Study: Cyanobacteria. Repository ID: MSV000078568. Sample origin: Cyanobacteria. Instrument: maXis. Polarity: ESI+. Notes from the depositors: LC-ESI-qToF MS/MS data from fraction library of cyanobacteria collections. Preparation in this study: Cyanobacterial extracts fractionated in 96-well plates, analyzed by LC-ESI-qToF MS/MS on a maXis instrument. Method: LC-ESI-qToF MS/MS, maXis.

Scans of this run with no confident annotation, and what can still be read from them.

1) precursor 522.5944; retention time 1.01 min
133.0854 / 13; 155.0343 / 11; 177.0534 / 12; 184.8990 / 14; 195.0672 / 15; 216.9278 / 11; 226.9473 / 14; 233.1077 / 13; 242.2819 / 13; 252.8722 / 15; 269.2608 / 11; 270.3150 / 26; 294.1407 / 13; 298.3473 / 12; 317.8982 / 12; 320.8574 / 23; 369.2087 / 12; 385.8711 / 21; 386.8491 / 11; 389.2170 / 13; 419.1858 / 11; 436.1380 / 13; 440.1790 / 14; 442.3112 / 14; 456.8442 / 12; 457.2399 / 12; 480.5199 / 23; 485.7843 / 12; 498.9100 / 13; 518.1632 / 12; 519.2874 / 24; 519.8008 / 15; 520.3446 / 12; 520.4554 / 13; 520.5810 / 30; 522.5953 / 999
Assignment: Tentative composition C36H76N+. A better scan would help confirm this.

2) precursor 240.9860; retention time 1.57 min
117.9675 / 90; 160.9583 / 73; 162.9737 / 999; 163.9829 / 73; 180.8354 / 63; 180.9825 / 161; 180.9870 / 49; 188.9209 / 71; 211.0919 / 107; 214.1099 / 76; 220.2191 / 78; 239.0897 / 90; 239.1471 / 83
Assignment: Likely inorganic or metal-containing ion. A better scan would help confirm this. Estimated probability 0.76.

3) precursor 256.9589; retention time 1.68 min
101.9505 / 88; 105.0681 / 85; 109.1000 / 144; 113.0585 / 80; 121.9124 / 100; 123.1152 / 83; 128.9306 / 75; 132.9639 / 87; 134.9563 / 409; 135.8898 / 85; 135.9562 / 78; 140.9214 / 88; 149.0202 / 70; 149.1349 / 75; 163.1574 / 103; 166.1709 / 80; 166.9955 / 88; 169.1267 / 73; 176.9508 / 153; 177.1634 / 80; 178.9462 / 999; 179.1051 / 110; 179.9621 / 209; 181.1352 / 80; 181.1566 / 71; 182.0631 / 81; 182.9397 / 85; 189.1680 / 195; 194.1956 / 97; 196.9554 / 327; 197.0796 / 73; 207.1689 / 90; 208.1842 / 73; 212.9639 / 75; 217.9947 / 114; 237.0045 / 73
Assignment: Likely inorganic or metal-containing ion. A better scan would help confirm this. Estimated probability 0.75.

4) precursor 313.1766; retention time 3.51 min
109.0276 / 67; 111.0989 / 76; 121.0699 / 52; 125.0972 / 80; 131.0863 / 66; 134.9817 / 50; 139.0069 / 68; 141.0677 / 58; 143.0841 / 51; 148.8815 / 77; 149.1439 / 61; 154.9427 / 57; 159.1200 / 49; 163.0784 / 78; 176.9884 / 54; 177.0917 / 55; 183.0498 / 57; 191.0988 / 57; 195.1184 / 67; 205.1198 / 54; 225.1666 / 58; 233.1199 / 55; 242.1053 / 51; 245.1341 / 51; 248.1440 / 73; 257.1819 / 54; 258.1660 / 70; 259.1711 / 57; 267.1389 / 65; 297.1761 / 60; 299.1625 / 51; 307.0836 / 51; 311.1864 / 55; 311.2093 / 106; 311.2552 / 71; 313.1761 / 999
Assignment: Tentative composition C18H26NaO3+. This ion alone may not settle the call.

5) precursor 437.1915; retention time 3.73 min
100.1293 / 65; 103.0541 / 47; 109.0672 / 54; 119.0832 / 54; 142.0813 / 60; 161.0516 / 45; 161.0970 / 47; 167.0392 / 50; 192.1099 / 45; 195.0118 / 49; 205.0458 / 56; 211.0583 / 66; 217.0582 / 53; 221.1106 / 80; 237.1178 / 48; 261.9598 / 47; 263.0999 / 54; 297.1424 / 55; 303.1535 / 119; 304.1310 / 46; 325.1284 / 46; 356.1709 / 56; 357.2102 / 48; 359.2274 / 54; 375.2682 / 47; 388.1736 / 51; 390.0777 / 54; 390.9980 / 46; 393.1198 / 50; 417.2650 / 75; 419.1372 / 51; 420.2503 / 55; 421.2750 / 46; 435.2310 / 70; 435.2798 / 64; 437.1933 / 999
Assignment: Tentative composition C24H30NaO6+. This ion alone may not settle the call.

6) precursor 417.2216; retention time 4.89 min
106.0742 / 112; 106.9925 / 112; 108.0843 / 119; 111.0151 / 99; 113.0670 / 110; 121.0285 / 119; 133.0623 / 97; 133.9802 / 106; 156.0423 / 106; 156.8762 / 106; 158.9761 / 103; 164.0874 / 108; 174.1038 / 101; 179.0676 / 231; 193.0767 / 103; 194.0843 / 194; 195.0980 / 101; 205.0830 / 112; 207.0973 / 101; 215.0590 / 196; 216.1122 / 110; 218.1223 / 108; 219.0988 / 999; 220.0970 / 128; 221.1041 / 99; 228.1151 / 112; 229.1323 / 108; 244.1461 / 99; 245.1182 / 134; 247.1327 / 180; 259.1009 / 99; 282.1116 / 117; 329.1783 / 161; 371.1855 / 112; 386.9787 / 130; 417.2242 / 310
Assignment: Tentative composition C22H34NaO6+. A better scan would help confirm this. Estimated probability 0.73.
Peaks:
- m/z 417.2242 C22H34NaO6+ precursor
- m/z 371.1855 C20H28NaO5+
- m/z 329.1783 C20H25O4+
- m/z 245.1182 C15H17O3+
- m/z 219.0988 C11H16NaO3+
- m/z 207.0973 C10H16NaO3+
- m/z 205.0830 C10H14NaO3+
- m/z 195.0980 C9H16NaO3+
- m/z 179.0676 C8H12NaO3+
- m/z 133.0623 C7H10NaO+
- m/z 121.0285 C7H5O2+

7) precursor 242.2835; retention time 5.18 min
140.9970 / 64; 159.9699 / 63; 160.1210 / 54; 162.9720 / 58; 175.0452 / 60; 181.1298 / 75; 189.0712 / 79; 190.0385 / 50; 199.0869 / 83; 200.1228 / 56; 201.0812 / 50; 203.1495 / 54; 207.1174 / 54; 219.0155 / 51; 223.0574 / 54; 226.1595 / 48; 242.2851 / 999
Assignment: Tentative composition C16H36N+. A better scan would help confirm this.

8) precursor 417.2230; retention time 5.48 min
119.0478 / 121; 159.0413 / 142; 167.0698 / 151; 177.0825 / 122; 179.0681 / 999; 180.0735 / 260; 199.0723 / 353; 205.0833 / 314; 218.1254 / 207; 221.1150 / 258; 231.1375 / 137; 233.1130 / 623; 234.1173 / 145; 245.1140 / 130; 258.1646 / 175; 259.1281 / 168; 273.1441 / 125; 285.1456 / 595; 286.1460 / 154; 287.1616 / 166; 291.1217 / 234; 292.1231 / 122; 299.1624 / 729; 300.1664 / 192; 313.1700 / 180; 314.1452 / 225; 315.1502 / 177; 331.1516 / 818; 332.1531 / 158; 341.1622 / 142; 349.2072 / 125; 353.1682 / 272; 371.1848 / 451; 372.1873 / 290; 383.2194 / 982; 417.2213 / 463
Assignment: Tentative composition C22H34NaO6+. A better scan would help confirm this. Estimated probability 0.52.
Peaks:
- m/z 417.2213 C22H34NaO6+ precursor
- m/z 371.1848 C20H28NaO5+
- m/z 285.1456 C16H22NaO3+
- m/z 273.1441 C15H22NaO3+
- m/z 259.1281 C14H20NaO3+
- m/z 245.1140 C13H18NaO3+
- m/z 233.1130 C12H18NaO3+
- m/z 199.0723 C11H12NaO2+
- m/z 167.0698 C9H11O3+
- m/z 159.0413 C8H8NaO2+

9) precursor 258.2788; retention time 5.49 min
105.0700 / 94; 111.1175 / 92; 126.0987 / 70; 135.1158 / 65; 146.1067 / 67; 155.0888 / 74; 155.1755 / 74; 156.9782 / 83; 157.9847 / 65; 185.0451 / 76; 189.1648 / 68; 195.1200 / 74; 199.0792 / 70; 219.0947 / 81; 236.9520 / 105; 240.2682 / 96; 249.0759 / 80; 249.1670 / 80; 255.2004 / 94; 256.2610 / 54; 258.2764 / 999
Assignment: Tentative composition C16H36NO+. A better scan would help confirm this.

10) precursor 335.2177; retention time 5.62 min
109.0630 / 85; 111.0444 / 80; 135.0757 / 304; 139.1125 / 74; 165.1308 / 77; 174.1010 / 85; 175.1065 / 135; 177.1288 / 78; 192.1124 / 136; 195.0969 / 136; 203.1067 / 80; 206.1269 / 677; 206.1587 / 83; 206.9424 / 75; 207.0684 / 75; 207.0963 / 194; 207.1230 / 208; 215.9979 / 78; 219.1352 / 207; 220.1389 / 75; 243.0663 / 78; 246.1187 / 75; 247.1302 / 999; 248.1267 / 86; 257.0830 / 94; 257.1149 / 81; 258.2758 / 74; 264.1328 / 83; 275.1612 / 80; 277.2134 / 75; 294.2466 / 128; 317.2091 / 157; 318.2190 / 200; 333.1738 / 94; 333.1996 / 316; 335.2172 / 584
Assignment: Tentative composition C18H32NaO4+. A better scan would help confirm this. Estimated probability 0.73.
Peaks:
- m/z 335.2172 C18H32NaO4+ precursor
- m/z 317.2091 C18H30NaO3+
- m/z 275.1612 C15H24NaO3+
- m/z 247.1302 C13H20NaO3+
- m/z 219.1352 C12H20NaO2+
- m/z 195.0969 C9H16NaO3+
- m/z 177.1288 C12H17O+
- m/z 139.1125 C9H15O+
- m/z 111.0444 C6H7O2+

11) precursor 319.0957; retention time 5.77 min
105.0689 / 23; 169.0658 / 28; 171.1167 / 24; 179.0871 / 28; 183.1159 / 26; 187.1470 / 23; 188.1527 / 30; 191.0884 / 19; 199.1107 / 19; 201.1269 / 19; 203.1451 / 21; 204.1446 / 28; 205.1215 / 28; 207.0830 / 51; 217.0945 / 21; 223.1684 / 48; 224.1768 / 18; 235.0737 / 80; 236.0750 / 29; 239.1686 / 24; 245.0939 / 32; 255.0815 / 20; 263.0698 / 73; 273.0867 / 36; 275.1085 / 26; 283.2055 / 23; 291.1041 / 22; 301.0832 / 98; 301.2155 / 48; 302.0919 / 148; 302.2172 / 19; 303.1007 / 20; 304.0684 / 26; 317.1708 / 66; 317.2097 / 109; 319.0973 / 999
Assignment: Tentative composition C20H15O4+.

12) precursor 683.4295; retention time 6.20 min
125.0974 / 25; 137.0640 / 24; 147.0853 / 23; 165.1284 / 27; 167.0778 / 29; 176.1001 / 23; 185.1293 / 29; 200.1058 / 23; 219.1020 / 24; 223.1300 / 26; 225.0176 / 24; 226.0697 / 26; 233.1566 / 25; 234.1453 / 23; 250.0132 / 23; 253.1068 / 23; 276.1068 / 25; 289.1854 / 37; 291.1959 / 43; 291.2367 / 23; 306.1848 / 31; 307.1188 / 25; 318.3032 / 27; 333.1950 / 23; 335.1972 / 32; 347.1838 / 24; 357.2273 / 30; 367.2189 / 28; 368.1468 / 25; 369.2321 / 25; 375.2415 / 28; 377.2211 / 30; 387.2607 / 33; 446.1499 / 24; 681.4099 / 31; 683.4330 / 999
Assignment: Tentative composition C35H64NaO11+. This ion alone may not settle the call.

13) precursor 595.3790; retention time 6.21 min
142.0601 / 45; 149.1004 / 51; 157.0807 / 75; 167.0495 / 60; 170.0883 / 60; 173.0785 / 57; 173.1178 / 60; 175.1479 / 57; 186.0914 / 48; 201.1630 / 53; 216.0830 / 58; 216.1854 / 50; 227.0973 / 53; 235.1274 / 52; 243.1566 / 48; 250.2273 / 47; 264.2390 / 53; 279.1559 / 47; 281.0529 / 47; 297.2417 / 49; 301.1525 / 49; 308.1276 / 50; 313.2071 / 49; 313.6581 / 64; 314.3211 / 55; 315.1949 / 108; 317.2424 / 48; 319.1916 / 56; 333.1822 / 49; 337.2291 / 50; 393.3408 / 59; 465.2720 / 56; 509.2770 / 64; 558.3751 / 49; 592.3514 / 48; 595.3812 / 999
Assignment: Tentative composition C31H56NaO9+. This ion alone may not settle the call. Estimated probability 0.56.
Peaks:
- m/z 595.3812 C31H56NaO9+ precursor
- m/z 509.2770 C25H42NaO9+
- m/z 393.3408 C25H45O3+
- m/z 317.2424 C19H34NaO2+
- m/z 301.1525 C11H25O9+
- m/z 175.1479 C13H19+
- m/z 173.1178 C9H17O3+
- m/z 173.0785 C6H14NaO4+
- m/z 167.0495 C12H7O+

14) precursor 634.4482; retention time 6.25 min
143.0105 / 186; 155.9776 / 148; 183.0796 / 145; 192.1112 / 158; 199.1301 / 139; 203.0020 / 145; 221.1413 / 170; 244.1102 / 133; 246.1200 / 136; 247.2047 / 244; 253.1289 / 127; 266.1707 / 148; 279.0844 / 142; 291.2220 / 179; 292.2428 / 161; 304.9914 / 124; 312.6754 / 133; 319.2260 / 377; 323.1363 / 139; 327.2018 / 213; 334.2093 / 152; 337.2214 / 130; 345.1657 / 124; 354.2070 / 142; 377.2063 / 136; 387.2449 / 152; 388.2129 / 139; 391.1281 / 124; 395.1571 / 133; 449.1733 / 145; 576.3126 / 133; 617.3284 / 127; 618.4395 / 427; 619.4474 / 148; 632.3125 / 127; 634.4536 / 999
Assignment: Tentative composition C33H64NO10+. A better scan would help confirm this. Estimated probability 0.71.
Peaks:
- m/z 634.4536 C33H64NO10+ precursor
- m/z 388.2129 C15H34NO10+
- m/z 337.2214 C16H33O7+
- m/z 327.2018 C14H31O8+
- m/z 319.2260 C20H31O3+
- m/z 279.0844 C14H15O6+
- m/z 253.1289 C10H21O7+
- m/z 247.2047 C17H27O+
- m/z 244.1102 C18H14N+
- m/z 203.0020 C3H7O10+
- m/z 183.0796 C13H11O+
- m/z 155.9776 CH2NO8+

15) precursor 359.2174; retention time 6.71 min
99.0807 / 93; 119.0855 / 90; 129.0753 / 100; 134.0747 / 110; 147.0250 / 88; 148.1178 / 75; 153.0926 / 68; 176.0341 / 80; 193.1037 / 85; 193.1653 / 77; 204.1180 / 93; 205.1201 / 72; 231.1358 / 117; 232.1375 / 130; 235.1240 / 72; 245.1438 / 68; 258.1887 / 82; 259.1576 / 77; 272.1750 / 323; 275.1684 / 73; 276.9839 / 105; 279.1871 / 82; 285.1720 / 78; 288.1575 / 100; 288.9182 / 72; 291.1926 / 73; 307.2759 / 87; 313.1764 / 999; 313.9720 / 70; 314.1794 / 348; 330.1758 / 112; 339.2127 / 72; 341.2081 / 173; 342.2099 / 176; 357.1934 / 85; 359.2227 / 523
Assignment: Tentative composition C20H32NaO4+. A better scan would help confirm this. Estimated probability 0.87.
Peaks:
- m/z 359.2227 C20H32NaO4+ precursor
- m/z 341.2081 C20H30NaO3+
- m/z 313.1764 C18H26NaO3+
- m/z 153.0926 C9H13O2+
- m/z 119.0855 C9H11+
- m/z 99.0807 C6H11O+

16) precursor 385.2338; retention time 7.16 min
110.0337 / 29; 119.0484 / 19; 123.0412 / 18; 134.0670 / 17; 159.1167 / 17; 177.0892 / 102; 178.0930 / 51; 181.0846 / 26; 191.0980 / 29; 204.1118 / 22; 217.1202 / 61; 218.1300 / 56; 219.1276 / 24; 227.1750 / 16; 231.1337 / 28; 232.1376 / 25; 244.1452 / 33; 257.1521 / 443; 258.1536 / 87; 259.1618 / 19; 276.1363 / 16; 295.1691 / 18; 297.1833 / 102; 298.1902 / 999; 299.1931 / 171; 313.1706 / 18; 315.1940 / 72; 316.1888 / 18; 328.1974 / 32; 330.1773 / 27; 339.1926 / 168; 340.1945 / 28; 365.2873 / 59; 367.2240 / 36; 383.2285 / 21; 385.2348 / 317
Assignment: Tentative composition C22H34NaO4+. A better scan would help confirm this. Estimated probability 0.52.
Peaks:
- m/z 339.1926 C20H28NaO3+
